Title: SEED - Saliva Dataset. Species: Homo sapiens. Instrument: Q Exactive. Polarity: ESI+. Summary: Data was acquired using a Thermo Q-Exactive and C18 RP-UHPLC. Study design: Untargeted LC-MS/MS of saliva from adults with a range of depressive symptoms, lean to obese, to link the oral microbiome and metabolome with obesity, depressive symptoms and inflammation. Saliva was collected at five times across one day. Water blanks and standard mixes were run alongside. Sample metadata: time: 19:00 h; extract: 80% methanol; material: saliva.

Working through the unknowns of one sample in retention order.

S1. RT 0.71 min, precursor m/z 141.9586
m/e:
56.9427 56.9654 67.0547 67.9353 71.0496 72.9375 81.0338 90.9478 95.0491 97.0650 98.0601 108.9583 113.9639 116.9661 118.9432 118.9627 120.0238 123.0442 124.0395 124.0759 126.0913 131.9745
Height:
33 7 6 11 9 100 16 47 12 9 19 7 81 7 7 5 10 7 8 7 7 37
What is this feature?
Reads as iron adduct ion (FeC3H4NO2+).

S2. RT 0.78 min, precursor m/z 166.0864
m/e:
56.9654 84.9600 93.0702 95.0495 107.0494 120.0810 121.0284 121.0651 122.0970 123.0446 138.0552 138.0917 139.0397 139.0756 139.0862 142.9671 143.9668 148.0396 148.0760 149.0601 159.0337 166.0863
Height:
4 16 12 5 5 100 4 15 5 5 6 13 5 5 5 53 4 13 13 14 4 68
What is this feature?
Ion C9H12NO2+, likely [M+H]+ of C9H11NO2; structure open.
Fragment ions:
  m/z 166.0863 precursor
  m/z 149.0601 C9H9O2+ (NH3 lost)
  m/z 148.0760 C9H10NO+ (H2O lost)
  m/z 139.0756 C8H11O2+ (HCN lost)
  m/z 138.0917 C8H12NO+ (CO lost)
  m/z 138.0552 C7H8NO2+ (C2H4 lost)
  m/z 123.0446 C7H7O2+ (C2H5N lost)
  m/z 122.0970 C8H12N+ (CO2 lost)
  m/z 121.0651 C8H9O+ (CH3NO lost)
  m/z 121.0284 C7H5O2+ (C2H7N lost)
  m/z 120.0810 C8H10N+ (CH2O2 lost)
  m/z 107.0494 C7H7O+ (C2H5NO lost)
  m/z 95.0495 C6H7O+ (C3H5NO lost)
  m/z 93.0702 C7H9+ (C2H3NO2 lost)

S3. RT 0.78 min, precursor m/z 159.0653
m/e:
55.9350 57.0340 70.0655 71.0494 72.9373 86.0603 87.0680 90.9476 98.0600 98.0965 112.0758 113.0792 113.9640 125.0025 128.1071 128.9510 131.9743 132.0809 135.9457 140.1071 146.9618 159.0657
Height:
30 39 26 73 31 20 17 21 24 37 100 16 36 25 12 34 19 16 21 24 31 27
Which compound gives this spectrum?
Small ions: 86.0603 C4H8NO+, 71.0494 C4H7O+, 57.0340 C3H5O+. No confident formula. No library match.

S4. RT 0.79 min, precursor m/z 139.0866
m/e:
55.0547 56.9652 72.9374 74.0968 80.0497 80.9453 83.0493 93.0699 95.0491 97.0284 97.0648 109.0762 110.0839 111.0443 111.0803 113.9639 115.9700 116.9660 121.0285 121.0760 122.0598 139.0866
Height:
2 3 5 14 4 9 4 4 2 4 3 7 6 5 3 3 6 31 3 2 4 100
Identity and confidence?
Best ion formula, uncertain: C7H11N2O+.

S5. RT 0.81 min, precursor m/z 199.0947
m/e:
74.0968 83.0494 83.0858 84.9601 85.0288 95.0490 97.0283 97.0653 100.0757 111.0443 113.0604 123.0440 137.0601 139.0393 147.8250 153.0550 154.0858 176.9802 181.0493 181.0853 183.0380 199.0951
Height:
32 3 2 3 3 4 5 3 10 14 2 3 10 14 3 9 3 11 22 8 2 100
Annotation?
Ion formula C8H16NaO4+; adduct and structure open. Another ion of the same compound would help confirm this.

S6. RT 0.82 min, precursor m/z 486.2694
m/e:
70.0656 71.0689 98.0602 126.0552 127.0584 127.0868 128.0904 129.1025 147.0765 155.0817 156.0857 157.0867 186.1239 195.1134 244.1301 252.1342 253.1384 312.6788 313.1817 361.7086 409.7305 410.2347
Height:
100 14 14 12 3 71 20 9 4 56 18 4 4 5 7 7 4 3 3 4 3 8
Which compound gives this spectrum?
Small ions: 155.0817 C7H11N2O2+, 129.1025 C6H13N2O+, 127.0868 C6H11N2O+, 126.0552 C6H8NO2+, 98.0602 C5H8NO+, 70.0656 C4H8N+. Commonly read as 70.0656 (proline immonium), though other structures fit. No confident formula. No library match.

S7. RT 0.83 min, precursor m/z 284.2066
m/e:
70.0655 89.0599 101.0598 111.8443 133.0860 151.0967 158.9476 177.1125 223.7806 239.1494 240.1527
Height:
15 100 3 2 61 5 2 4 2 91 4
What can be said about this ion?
[M+NH4]+ of C12H26O6; best candidate, uncertain: 3,6,9,12,15-Pentaoxaheptadecan-1-ol, CCOCCOCCOCCOCCOCCO. Class: Organooxygen compounds.
Fragment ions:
  m/z 239.1494 C10H23O6+ (C2H7N lost)
  m/z 151.0967 C6H15O4+ (C6H15NO2 lost)
  m/z 133.0860 C6H13O3+ (C6H17NO3 lost)
  m/z 89.0599 C4H9O2+ (C8H21NO4 lost)
Possible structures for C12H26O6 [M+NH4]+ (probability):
  3,6,9,12,15-Pentaoxaheptadecan-1-ol, CCOCCOCCOCCOCCOCCO, p=54%
  not listed, p=46%

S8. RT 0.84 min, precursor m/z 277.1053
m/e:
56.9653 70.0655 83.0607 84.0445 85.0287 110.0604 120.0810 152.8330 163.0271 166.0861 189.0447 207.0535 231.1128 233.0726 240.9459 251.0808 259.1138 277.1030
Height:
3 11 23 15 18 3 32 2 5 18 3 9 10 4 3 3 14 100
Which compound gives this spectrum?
Small ions: 120.0810 C8H10N+, 110.0604 C6H8NO+, 85.0287 C4H5O2+, 84.0445 C4H6NO+, 83.0607 C4H7N2+, 70.0655 C4H8N+. Commonly read as 120.0810 (phenylalanine immonium), 84.0445 (glutamate or glutamine fragment), 70.0655 (proline immonium), though other structures fit. Ranked ion formulas (unconfirmed): C11H13N6O3+, score 0.14. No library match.

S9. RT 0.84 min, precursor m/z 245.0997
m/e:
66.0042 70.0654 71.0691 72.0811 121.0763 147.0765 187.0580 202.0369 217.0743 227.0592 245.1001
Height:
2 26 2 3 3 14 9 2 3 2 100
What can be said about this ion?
Small ions: 121.0763 C7H9N2+, 72.0811 C4H10N+, 70.0654 C4H8N+. Commonly read as 70.0654 (proline immonium), though other structures fit. No confident formula. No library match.

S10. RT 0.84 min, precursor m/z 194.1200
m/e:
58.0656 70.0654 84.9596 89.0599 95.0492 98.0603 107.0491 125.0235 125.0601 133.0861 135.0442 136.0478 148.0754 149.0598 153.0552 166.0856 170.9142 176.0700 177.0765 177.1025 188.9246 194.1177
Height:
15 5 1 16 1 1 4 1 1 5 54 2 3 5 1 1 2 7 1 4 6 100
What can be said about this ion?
Ion C11H16NO2+, likely [M+H]+ of C11H15NO2; structure open.
Fragment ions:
  m/z 194.1177 precursor
  m/z 149.0598 C9H9O2+ (C2H7N lost)
  m/z 148.0754 C9H10NO+ (C2H6O lost)
  m/z 135.0442 C8H7O2+ (C3H9N lost)
  m/z 107.0491 C7H7O+ (C4H9NO lost)
  m/z 70.0654 C4H8N+ (C7H8O2 lost)
  m/z 58.0656 C3H8N+ (C8H8O2 lost)
Possible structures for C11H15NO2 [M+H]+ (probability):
  Butyl 4-aminobenzoate, CCCCOC(=O)c1ccc(N)cc1, p=20%
  pentyl pyridine-4-carboxylate, CCCCCOC(=O)c1ccncc1, p=4%
  not listed, p=76%

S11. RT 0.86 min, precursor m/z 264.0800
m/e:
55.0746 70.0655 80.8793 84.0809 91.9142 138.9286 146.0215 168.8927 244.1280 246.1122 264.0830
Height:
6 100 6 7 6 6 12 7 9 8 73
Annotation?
Small ions: 84.0809 C5H10N+, 70.0655 C4H8N+. Commonly read as 70.0655 (proline immonium), though other structures fit. No confident formula. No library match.

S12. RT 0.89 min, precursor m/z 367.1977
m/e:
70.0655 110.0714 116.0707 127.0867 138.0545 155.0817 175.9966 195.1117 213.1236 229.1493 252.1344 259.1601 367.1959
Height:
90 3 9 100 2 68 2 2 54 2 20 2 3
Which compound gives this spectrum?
Tentatively NCC(=O)N1CCCC1C(=O)N1CCCC1C(=O)N1CCCC1C(=O)O or a related isomer (C17H26N4O5, [M+H]+). Class: Polypeptides.
Fragment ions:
  m/z 367.1959 precursor
  m/z 252.1344 C12H18N3O3+ (C5H9NO2 lost)
  m/z 213.1236 C10H17N2O3+ (C7H10N2O2 lost)
  m/z 155.0817 C7H11N2O2+
  m/z 127.0867 C6H11N2O+
  m/z 116.0707 C5H10NO2+
  m/z 70.0655 C4H8N+
Possible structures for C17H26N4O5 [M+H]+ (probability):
  NCC(=O)N1CCCC1C(=O)N1CCCC1C(=O)N1CCCC1C(=O)O, p=65%
  not listed, p=35%

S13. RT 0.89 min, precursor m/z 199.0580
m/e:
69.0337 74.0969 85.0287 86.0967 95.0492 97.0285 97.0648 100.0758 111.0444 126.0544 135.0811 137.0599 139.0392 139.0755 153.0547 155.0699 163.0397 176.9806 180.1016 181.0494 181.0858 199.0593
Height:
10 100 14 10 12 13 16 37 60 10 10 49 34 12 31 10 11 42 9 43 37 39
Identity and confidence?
Small ions: 97.0648 C6H9O+, 85.0287 C4H5O2+, 69.0337 C4H5O+. No confident formula. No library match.

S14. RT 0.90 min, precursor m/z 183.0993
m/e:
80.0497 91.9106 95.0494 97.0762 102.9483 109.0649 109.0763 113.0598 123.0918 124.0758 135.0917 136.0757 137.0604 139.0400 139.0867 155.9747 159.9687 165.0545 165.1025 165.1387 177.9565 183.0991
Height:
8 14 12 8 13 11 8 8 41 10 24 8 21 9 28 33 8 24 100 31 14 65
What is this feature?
Likely inorganic or metal-containing ion. A better scan would help confirm this.

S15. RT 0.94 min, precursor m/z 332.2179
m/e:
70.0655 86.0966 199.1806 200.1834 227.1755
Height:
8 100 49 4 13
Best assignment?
Ion C15H30N3O5+, likely [M+H]+ of C15H29N3O5; structure open. Class: Polypeptides.
Fragment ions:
  m/z 227.1755 C12H23N2O2+ (C3H7NO3 lost)
  m/z 199.1806 C11H23N2O+ (C4H7NO4 lost)
  m/z 86.0966 C5H12N+
  m/z 70.0655 C4H8N+
Possible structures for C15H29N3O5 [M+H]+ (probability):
  Ile-Ile-Ser, CCC(C)C(N)C(=O)NC(C(=O)NC(CO)C(=O)O)C(C)CC, p=9%
  Ile-Leu-Ser, CCC(C)C(N)C(=O)NC(CC(C)C)C(=O)NC(CO)C(=O)O, p=8%
  Leu-Ile-Ser, CCC(C)C(NC(=O)C(N)CC(C)C)C(=O)NC(CO)C(=O)O, p=7%
  Leu-Leu-Ser, CC(C)CC(N)C(=O)NC(CC(C)C)C(=O)NC(CO)C(=O)O, p=5%
  not listed, p=71%

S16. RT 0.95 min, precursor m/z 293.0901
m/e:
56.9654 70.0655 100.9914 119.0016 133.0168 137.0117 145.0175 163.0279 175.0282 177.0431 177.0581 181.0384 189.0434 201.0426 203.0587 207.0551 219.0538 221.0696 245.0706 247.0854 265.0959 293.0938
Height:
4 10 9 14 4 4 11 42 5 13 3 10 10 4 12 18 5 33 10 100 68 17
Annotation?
Precursor loses CO to 265.0959, CH2O2 to 247.0854. Small ions: 70.0655 C4H8N+. No confident formula. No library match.

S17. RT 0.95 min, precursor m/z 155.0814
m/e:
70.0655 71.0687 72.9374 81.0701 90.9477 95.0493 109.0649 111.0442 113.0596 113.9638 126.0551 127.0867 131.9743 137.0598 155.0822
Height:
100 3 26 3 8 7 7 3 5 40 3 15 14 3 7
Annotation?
Tentatively Cyclo-prolylglycine, O=C1NCC(=O)N2CCCC12 or a related isomer (C7H10N2O2, [M+H]+).
Fragment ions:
  m/z 155.0822 precursor
  m/z 127.0867 C6H11N2O+ (CO lost)
  m/z 113.0596 C6H9O2+ (CH2N2 lost)
  m/z 95.0493 C6H7O+ (CH4N2O lost)
  m/z 70.0655 C4H8N+ (C3H3NO2 lost)
Possible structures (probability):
  Cyclo-prolylglycine, O=C1NCC(=O)N2CCCC12 as [M+H]+, p=65%
  Glycyl-L-proline, NCC(=O)N1CCCC1C(=O)O as [M+H-H2O]+, p=4%
  not listed, p=31%

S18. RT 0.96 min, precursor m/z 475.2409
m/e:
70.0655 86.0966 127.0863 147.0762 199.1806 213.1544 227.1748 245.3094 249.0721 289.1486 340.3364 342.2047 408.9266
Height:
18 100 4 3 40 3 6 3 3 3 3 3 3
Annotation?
Ion C20H35N4O9+, likely [M+H]+ of C20H34N4O9; structure open. Class: Polypeptides.
Fragment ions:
  m/z 227.1748 C12H23N2O2+
  m/z 199.1806 C11H23N2O+
  m/z 86.0966 C5H12N+
  m/z 70.0655 C4H8N+

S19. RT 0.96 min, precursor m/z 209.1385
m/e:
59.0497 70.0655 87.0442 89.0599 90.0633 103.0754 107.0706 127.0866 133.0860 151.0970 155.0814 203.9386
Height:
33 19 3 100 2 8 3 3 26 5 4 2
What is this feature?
Small ions: 133.0860 C6H13O3+, 103.0754 C5H11O2+, 89.0599 C4H9O2+, 70.0655 C4H8N+, 59.0497 C3H7O+. Commonly read as 133.0860 (polyethylene glycol unit), 89.0599 (polyethylene glycol unit), 70.0655 (proline immonium), though other structures fit. No confident formula. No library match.

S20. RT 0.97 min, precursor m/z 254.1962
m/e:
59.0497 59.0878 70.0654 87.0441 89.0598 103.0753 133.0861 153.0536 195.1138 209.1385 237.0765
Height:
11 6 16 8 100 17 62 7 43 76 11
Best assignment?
Ion C11H28NO5+, likely [M+NH4]+ of C11H24O5; structure open. Class: Organooxygen compounds.
Fragment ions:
  m/z 209.1385 C9H21O5+ (C2H7N lost)
  m/z 133.0861 C6H13O3+ (C5H15NO2 lost)
  m/z 103.0753 C5H11O2+ (C6H17NO3 lost)
  m/z 89.0598 C4H9O2+ (C7H19NO3 lost)
  m/z 87.0441 C4H7O2+ (C7H21NO3 lost)
  m/z 59.0497 C3H7O+ (C8H21NO4 lost)
Possible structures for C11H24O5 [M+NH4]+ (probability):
  2-[2-[2-(1-ethoxypropan-2-yloxy)ethoxy]ethoxy]ethanol, CCOCC(C)OCCOCCOCCO, p=15%
  CCOC(C)COCCOCCOCCO (in silico), p=7%
  not listed, p=78%

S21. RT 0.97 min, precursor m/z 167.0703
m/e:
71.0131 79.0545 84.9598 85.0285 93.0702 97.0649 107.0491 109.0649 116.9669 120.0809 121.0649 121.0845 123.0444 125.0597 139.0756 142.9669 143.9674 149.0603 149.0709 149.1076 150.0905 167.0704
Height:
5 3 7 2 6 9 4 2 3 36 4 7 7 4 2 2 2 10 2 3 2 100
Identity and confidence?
Precursor loses H2O to 149.0603, CH2O2 to 121.0649, C2H4O2 to 107.0491, C2H2O3 to 93.0702. Small ions: 125.0597 C7H9O2+, 123.0444 C7H7O2+, 121.0649 C8H9O+, 107.0491 C7H7O+, 97.0649 C6H9O+, 93.0702 C7H9+, 85.0285 C4H5O2+, 79.0545 C6H7+, 71.0131 C3H3O2+. No confident formula. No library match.

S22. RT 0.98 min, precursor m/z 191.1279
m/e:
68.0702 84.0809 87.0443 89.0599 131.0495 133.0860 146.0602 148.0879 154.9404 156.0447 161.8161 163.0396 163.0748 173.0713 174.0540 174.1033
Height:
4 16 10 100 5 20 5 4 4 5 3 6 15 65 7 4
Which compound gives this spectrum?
Small ions: 133.0860 C6H13O3+, 89.0599 C4H9O2+, 87.0443 C4H7O2+, 84.0809 C5H10N+. Commonly read as 133.0860 (polyethylene glycol unit), 89.0599 (polyethylene glycol unit), 84.0809 (lysine or pipecolate immonium), though other structures fit. No confident formula. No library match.
